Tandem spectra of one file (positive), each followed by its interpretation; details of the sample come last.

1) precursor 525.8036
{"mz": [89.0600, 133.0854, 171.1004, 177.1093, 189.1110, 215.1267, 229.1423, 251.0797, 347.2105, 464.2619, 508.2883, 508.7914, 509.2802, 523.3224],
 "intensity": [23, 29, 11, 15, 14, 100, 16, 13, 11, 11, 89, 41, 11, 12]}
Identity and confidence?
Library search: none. No formula scored well. Small ions: 89.0600 C4H9O2+. Often a marker: 89.0600 (polyethylene glycol unit); isomers are possible. RT = 234 s

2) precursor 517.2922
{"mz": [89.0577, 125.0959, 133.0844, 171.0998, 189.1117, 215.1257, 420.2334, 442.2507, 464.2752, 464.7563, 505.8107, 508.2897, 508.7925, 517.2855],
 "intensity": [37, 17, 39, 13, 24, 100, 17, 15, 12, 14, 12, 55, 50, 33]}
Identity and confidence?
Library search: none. No formula scored well. Small ions: 125.0959 C8H13O+. RT = 235 s

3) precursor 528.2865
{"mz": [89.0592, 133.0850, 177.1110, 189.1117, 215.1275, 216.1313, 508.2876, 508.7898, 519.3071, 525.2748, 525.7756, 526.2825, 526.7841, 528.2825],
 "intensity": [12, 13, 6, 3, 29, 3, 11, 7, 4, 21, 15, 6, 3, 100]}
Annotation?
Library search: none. No formula scored well. Small ions: 89.0592 C4H9O2+. Often a marker: 89.0592 (polyethylene glycol unit); isomers are possible. RT = 235 s
